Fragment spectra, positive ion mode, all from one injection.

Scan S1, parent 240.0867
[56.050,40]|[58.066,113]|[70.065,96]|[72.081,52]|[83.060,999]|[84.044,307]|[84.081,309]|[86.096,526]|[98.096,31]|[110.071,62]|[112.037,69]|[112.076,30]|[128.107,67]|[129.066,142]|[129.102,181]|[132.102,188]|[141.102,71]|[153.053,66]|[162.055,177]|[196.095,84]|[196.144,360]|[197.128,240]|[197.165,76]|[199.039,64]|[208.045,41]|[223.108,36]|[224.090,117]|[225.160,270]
Fragments with one fitting formula: 129.066 C5H9N2O2+, 110.071 C5H8N3+, 86.096 C5H12N+, 84.081 C5H10N+, 84.044 C4H6NO+, 83.060 C4H7N2+, 72.081 C4H10N+, 70.065 C4H8N+, 58.066 C3H8N+. RT = 0.5 min

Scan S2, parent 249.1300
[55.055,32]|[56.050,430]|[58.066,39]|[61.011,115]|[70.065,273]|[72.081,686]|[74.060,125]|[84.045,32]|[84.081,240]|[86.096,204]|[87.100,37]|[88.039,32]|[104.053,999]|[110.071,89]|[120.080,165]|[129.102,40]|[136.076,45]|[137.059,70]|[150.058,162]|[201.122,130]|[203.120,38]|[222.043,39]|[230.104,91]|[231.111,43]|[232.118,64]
Fragments with one fitting formula: 120.080 C8H10N+. RT = 0.6 min

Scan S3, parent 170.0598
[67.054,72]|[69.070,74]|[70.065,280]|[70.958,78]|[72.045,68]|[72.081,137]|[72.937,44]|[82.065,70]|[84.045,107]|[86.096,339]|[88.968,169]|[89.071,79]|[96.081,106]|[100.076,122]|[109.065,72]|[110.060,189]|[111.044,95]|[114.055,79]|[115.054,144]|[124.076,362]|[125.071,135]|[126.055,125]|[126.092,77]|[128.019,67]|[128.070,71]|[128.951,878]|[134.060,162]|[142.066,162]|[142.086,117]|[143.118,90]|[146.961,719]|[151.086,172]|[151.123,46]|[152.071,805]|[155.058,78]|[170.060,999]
The ion is C11H8NO+. Much of the strong signal is not assigned to this ion. RT = 0.6 min

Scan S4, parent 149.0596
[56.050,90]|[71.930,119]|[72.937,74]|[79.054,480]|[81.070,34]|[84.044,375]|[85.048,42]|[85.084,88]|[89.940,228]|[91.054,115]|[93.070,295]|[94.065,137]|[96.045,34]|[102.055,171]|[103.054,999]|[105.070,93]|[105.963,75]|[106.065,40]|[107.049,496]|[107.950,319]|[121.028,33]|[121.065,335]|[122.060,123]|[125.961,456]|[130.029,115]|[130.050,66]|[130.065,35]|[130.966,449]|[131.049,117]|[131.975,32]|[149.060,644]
Likely formula C9H8O2 ([M+H]+, ion C9H9O2+). RT = 0.6 min.
Assigned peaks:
- 79.054 C6H7+ (C3H2O2 lost)
- 91.054 C7H7+ (C2H2O2 lost)
- 93.070 C7H9+ (C2O2 lost)
- 103.054 C8H7+ (CH2O2 lost)
- 105.070 C8H9+ (CO2 lost)
- 107.049 C7H7O+ (C2H2O lost)
- 121.065 C8H9O+ (CO lost)
- 131.049 C9H7O+ (H2O lost)
- 149.060 C9H9O2+ (precursor)

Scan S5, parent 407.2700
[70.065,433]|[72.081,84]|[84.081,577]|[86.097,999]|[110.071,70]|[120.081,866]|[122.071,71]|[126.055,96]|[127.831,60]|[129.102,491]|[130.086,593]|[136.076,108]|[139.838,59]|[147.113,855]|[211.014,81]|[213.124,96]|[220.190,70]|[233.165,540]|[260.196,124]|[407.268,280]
Fragments with one fitting formula: 147.113 C6H15N2O2+, 136.076 C8H10NO+, 130.086 C6H12NO2+, 126.055 C6H8NO2+, 122.071 C6H8N3+, 120.081 C8H10N+, 110.071 C5H8N3+, 86.097 C5H12N+, 84.081 C5H10N+, 72.081 C4H10N+, 70.065 C4H8N+. Ranked ion formulas (unconfirmed): C26H35N2O2+, score 0.20. RT = 0.7 min

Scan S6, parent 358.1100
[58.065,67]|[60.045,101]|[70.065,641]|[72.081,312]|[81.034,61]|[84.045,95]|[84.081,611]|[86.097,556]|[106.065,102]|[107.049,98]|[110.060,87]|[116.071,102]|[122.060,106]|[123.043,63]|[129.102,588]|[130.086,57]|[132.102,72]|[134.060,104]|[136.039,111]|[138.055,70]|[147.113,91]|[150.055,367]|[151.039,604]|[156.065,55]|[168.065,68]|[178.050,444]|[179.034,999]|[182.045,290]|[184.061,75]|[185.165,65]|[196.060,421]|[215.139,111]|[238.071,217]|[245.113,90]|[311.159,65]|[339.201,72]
Fragments with one fitting formula: 147.113 C6H15N2O2+, 138.055 C7H8NO2+, 132.102 C6H14NO2+, 130.086 C6H12NO2+, 129.102 C6H13N2O+, 122.060 C7H8NO+, 116.071 C5H10NO2+, 110.060 C6H8NO+, 107.049 C7H7O+, 106.065 C7H8N+, 86.097 C5H12N+, 84.081 C5H10N+, 84.045 C4H6NO+, 81.034 C5H5O+, 72.081 C4H10N+, 70.065 C4H8N+, 60.045 C2H6NO+, 58.065 C3H8N+. RT = 0.7 min

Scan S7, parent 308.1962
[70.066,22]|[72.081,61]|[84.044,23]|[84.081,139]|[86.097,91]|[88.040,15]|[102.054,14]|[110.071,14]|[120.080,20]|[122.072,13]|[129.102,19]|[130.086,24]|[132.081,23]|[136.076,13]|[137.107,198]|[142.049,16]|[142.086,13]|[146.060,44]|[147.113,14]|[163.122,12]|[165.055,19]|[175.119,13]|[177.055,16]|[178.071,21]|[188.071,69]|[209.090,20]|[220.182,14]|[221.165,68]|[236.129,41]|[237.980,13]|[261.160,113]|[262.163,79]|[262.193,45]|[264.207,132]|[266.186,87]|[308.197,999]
Best ion formula, uncertain: C16H26N3O3+. A better scan would help confirm this. RT = 0.7 min.
Assigned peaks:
- 70.066 C4H8N+
- 72.081 C4H10N+
- 84.044 C4H6NO+
- 84.081 C5H10N+
- 86.097 C5H12N+
- 88.040 C3H6NO2+
- 102.054 C4H8NO2+
- 110.071 C5H8N3+
- 120.080 C8H10N+
- 122.072 C6H8N3+
- 129.102 C6H13N2O+
- 130.086 C6H12NO2+
- 132.081 C9H10N+
- 136.076 C8H10NO+
- 137.107 C8H13N2+
- 142.049 C6H8NO3+
- 142.086 C7H12NO2+
- 146.060 C9H8NO+
- 147.113 C6H15N2O2+
- 163.122 C10H15N2+
- 165.055 C9H9O3+
- 177.055 C10H9O3+
- 221.165 C13H21N2O+ (C3H5NO2 lost)
- 236.129 C13H18NO3+ (C3H8N2 lost)
- 261.160 C15H21N2O2+ (CH5NO lost)
- 264.207 C15H26N3O+ (CO2 lost)
- 266.186 C14H24N3O2+ (C2H2O lost)
- 308.197 C16H26N3O3+ (precursor)

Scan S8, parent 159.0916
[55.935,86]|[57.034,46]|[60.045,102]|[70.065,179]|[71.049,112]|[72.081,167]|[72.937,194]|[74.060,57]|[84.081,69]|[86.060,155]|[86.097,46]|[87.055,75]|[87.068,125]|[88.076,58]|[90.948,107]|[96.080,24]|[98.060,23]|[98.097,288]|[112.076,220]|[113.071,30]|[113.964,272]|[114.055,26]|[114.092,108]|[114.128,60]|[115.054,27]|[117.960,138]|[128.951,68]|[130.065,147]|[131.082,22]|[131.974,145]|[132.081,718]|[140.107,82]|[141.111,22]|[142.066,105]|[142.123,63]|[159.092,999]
Likely formula C10H10N2 ([M+H]+, ion C10H11N2+). RT = 0.7 min

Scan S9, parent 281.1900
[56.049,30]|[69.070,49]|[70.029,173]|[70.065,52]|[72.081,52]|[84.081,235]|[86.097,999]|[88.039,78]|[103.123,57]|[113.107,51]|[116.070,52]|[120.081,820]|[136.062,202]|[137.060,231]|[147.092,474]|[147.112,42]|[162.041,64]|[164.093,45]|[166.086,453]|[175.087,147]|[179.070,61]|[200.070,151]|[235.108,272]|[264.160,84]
Fragments with one fitting formula: 103.123 C5H15N2+, 86.097 C5H12N+, 72.081 C4H10N+, 70.065 C4H8N+, 70.029 C3H4NO+. Ranked ion formulas (unconfirmed): C12H29N2O3S+, score 0.14. RT = 1.0 min

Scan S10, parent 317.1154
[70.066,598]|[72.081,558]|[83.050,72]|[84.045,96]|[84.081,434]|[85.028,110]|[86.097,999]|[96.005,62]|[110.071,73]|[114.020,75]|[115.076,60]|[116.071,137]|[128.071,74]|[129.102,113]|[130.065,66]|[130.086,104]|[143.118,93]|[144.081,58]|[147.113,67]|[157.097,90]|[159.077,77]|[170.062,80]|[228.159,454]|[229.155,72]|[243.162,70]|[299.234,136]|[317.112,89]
Fragments with one fitting formula: 159.077 C6H11N2O3+, 157.097 C7H13N2O2+, 147.113 C6H15N2O2+, 144.081 C10H10N+, 143.118 C7H15N2O+, 130.086 C6H12NO2+, 130.065 C9H8N+, 129.102 C6H13N2O+, 128.071 C6H10NO2+, 116.071 C5H10NO2+, 110.071 C5H8N3+, 86.097 C5H12N+, 85.028 C4H5O2+, 84.081 C5H10N+, 84.045 C4H6NO+, 72.081 C4H10N+, 70.066 C4H8N+. RT = 1.0 min

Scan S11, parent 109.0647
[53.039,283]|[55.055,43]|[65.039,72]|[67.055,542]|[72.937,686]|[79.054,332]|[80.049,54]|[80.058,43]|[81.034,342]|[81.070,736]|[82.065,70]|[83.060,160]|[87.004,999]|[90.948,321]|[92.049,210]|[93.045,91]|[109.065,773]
Best ion formula, uncertain: C7H9O+. The call may need more than this one scan. RT = 1.3 min

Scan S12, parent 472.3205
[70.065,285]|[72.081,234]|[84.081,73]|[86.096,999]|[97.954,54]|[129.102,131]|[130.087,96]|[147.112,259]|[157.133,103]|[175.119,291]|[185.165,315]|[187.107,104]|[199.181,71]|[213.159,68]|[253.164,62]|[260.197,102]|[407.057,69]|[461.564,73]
Fragments with one fitting formula: 157.133 C8H17N2O+, 147.112 C6H15N2O2+, 130.087 C6H12NO2+, 129.102 C6H13N2O+, 86.096 C5H12N+, 84.081 C5H10N+, 72.081 C4H10N+, 70.065 C4H8N+. RT = 1.4 min

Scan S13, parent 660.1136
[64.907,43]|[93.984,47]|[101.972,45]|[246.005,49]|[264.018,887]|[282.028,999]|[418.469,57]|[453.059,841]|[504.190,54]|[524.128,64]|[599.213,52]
Ranked ion formulas (unconfirmed): C20H32NNaO20P+, score 0.20. RT = 1.4 min

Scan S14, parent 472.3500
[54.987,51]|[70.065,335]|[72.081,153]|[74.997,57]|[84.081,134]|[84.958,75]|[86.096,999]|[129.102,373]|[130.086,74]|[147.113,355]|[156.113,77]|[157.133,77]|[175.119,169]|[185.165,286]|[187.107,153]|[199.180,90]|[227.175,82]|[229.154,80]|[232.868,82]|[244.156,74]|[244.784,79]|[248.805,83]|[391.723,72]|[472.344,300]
Likely formula C23H45N5O5 ([M+H]+, ion C23H46N5O5+). Class: Polypeptides. RT = 1.4 min.
Assigned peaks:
- 70.065 C4H8N+
- 72.081 C4H10N+
- 84.081 C5H10N+
- 86.096 C5H12N+
- 129.102 C6H13N2O+
- 130.086 C6H12NO2+
- 147.113 C6H15N2O2+
- 156.113 C7H14N3O+
- 157.133 C8H17N2O+
- 175.119 C6H15N4O2+
- 185.165 C10H21N2O+
- 187.107 C8H15N2O3+
- 199.180 C11H23N2O+
- 227.175 C12H23N2O2+
- 229.154 C11H21N2O3+
- 244.156 C13H18N5+
- 472.344 C23H46N5O5+ (precursor)

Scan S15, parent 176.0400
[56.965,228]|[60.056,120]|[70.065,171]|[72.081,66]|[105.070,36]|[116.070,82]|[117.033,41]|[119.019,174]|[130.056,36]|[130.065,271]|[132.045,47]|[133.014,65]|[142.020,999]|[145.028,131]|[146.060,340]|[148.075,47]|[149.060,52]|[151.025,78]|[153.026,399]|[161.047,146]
Fragments with one fitting formula: 130.065 C9H8N+. RT = 1.4 min

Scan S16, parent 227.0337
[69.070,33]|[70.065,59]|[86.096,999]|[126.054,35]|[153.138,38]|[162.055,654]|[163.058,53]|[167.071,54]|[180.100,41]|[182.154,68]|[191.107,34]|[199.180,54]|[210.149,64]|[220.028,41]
Fragments with one fitting formula: 70.065 C4H8N+. RT = 1.6 min

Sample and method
Organism or sample type: Homo sapiens
MS platform: Q Exactive
Preparation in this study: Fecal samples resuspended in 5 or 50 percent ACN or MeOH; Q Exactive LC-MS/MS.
Sample: material: feces; extract: 50% acetonitrile
Title: Fecal characterization test dataset
Keywords: feces
